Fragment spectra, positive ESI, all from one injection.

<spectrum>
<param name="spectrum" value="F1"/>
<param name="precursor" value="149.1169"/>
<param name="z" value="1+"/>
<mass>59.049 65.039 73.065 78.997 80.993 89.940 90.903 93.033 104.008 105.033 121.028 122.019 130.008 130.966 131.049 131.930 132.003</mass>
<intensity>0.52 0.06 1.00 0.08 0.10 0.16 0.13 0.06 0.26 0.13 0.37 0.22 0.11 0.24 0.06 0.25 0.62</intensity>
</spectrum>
Fragments with one fitting formula: 59.049 C3H7O+. Formula: undetermined. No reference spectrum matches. RT 2.5 min.

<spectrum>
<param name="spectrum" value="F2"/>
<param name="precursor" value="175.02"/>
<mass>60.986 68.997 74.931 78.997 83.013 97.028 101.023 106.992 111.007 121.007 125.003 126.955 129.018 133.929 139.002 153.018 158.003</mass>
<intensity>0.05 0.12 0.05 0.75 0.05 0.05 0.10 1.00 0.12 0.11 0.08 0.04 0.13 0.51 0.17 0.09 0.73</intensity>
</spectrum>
Formula: undetermined. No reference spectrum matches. RT 2.6 min.

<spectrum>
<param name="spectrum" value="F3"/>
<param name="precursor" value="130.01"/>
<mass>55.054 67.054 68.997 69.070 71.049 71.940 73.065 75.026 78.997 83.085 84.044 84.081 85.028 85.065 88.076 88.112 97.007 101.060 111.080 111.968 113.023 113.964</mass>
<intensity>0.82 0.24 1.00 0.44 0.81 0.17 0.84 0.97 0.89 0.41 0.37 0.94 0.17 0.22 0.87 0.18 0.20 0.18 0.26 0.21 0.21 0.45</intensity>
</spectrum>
Fragments with one fitting formula: 85.028 C4H5O2+. Formula: undetermined. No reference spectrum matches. RT 2.6 min.

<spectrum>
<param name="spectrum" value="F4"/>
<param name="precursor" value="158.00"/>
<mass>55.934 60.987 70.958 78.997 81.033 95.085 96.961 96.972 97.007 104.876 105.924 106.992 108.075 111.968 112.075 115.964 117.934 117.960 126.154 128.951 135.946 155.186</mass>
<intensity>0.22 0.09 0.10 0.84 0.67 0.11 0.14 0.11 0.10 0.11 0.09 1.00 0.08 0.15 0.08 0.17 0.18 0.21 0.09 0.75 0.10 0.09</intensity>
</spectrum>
Reads as inorganic or metal-containing ion. Estimated probability 0.80. RT 2.7 min.

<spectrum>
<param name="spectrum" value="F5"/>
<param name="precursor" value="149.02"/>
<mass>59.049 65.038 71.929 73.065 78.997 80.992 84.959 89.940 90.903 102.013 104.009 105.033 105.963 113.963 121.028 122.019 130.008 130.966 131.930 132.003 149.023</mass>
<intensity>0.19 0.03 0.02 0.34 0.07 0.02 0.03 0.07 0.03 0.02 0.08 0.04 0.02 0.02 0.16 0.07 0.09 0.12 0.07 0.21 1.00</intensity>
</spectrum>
Fragments with one fitting formula: 65.038 C5H5+. Formula: undetermined. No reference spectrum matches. RT 2.7 min.

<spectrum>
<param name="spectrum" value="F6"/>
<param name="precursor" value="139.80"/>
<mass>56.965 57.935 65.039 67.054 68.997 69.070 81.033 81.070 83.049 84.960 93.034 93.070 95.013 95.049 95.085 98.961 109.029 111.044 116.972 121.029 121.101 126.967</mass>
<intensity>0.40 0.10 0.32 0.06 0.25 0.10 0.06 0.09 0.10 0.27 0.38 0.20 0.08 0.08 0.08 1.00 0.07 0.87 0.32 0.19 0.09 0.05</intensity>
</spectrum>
Formula: undetermined. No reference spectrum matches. RT 2.7 min.

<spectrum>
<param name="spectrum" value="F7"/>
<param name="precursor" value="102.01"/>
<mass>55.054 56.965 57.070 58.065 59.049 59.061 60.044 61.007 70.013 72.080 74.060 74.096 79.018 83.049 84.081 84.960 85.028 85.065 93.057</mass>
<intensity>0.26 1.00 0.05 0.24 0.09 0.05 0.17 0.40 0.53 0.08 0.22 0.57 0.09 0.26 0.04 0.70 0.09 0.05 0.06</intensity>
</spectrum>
Formula: undetermined. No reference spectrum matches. RT 2.7 min.

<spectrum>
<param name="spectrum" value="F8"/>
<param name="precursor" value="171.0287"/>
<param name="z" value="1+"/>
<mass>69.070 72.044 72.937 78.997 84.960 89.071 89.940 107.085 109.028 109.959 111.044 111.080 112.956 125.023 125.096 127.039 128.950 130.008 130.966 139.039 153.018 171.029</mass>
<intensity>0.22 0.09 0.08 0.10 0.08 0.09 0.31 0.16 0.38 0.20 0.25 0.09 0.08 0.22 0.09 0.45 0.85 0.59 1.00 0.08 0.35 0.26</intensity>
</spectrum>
Formula: undetermined. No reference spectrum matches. RT 2.7 min.

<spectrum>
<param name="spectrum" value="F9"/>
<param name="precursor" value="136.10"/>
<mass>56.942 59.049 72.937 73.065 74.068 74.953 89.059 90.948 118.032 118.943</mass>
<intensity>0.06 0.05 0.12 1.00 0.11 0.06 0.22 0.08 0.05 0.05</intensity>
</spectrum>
Formula: undetermined. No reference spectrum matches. RT 2.7 min.

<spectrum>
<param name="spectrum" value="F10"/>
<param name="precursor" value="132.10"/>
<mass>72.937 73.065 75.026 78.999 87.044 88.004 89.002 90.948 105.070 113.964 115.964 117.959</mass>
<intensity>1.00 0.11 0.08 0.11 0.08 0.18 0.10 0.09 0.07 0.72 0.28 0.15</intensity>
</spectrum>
Fragments with one fitting formula: 87.044 C4H7O2+. Formula: undetermined. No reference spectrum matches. RT 2.8 min.

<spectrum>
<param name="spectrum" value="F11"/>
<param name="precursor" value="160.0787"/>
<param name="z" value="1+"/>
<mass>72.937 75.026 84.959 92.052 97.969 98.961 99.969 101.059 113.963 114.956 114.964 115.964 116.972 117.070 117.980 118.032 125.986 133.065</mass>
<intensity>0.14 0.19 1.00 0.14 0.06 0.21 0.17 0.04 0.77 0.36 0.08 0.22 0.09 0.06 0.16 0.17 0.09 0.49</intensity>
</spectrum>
Formula: undetermined. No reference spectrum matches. RT 2.8 min.

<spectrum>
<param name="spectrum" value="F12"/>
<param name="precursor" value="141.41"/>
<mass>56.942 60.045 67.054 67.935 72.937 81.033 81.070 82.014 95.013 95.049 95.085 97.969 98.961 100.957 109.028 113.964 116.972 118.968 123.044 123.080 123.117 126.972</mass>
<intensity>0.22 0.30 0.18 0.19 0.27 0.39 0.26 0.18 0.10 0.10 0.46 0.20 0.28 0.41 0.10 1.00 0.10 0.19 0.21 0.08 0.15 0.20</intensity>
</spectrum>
Formula: undetermined. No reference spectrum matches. RT 2.8 min.

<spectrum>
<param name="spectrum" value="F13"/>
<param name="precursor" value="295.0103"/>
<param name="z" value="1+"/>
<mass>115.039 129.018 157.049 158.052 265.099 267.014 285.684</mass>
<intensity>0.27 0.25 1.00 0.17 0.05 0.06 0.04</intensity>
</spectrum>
Fragments with one fitting formula: 115.039 C5H7O3+. Formula: undetermined. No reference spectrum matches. RT 2.9 min.

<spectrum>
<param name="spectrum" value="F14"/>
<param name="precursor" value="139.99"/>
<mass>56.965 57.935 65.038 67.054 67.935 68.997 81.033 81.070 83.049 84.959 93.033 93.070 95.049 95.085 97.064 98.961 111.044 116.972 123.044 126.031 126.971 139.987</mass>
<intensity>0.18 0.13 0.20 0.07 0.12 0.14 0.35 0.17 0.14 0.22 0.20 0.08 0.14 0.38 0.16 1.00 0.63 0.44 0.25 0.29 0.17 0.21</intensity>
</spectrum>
Formula: undetermined. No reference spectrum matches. RT 2.9 min.

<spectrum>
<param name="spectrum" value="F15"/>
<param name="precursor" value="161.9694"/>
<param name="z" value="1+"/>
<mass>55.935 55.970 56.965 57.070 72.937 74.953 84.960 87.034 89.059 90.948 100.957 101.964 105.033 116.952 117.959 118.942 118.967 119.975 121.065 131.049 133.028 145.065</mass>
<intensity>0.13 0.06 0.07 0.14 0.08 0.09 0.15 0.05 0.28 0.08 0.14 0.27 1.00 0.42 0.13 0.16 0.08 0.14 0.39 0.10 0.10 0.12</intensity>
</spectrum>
Formula: undetermined. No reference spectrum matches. RT 2.9 min.

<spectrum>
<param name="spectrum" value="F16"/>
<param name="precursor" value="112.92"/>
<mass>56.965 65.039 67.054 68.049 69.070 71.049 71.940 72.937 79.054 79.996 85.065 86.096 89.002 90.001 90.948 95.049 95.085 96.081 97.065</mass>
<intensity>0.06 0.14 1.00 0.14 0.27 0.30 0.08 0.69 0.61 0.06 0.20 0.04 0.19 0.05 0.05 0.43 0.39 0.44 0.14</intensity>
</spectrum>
Formula: undetermined. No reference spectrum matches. RT 3.0 min.

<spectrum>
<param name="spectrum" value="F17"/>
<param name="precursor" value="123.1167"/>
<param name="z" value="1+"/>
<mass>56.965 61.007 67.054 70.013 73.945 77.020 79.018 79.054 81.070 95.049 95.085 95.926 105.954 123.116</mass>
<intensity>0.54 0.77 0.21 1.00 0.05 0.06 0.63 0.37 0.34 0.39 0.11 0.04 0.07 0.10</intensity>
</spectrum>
Fragments with one fitting formula: 95.085 C7H11+, 81.070 C6H9+, 79.054 C6H7+, 67.054 C5H7+. Formula: undetermined. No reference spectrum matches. RT 3.0 min.

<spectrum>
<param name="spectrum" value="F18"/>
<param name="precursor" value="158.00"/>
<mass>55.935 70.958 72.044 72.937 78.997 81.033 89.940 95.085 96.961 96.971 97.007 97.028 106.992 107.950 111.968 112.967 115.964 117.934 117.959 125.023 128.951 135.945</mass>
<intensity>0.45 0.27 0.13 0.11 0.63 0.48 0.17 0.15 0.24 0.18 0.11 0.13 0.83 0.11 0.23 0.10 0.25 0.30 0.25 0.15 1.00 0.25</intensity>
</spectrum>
Reads as inorganic or metal-containing ion. Estimated probability 0.80. RT 3.0 min.

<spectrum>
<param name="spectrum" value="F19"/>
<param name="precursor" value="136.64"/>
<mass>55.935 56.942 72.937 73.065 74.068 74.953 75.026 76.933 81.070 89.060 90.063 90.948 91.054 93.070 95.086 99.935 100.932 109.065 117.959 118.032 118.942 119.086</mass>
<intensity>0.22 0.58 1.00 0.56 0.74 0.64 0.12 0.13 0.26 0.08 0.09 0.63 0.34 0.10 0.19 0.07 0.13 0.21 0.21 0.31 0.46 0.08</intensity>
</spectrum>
Formula: undetermined. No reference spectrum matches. RT 3.1 min.

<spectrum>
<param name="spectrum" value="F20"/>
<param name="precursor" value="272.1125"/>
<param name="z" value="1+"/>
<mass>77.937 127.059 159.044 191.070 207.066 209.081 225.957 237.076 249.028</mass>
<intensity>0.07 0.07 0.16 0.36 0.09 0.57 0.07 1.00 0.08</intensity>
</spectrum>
Formula: undetermined. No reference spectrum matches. RT 3.1 min.

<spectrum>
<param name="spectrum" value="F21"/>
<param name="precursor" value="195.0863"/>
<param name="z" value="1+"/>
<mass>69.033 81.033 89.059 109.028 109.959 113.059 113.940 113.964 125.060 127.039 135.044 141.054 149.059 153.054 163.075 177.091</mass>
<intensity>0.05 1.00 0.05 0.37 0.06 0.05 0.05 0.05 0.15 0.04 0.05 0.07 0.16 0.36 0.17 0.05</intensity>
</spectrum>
Formula: undetermined. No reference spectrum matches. RT 3.2 min.

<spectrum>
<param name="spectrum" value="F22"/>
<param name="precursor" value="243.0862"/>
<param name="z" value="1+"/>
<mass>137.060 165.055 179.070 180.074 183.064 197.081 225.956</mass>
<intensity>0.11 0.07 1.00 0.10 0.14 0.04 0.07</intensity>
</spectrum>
Formula: undetermined. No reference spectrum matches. RT 3.2 min.

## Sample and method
The study covers: Bacteria, Fungi
Acquired on: Q Exactive Plus
Preparation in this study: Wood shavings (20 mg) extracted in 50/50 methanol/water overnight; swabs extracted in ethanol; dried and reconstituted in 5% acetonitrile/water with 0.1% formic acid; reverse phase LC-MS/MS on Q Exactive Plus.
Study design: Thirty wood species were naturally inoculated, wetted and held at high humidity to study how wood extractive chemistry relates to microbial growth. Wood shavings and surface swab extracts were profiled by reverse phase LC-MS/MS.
Extract: 50% methanol soak
Material: wood shavings extract
Method: reverse phase LC-MS/MS, Q Exactive Plus
Data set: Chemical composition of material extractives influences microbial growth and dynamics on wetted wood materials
